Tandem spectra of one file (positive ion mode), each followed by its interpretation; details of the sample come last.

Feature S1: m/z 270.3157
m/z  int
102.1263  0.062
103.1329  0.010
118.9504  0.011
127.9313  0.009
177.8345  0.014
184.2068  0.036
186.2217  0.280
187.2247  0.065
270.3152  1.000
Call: Composition C18H40N+; not identified further. This scan alone may not settle the call. Elutes at 5.3 min.
Assigned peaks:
270.3152: C18H40N+ precursor
186.2217: C12H28N+ (C6H12 lost)

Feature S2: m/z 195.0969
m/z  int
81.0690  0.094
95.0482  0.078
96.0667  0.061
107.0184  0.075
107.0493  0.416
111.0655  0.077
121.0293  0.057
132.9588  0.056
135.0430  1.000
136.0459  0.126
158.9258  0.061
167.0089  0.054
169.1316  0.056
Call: Small ions: 111.0655 C4H7N4+, 81.0690 C6H9+. Elutes at 5.5 min.

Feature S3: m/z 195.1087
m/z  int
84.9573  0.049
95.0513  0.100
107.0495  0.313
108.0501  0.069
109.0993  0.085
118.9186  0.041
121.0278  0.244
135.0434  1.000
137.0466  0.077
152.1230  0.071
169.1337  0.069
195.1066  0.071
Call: Unknown. Elutes at 5.4 min.

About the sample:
Instrument: maXis
Sample metadata: run type: medium control; method: polar C18 reverse phase, positive ESI, maXis Q-ToF; medium: reinforced clostridial medium with bile salts; extract: methanol; strain: Bifidobacterium longum subsp. longum 44B; time: 72 h anaerobic incubation
Data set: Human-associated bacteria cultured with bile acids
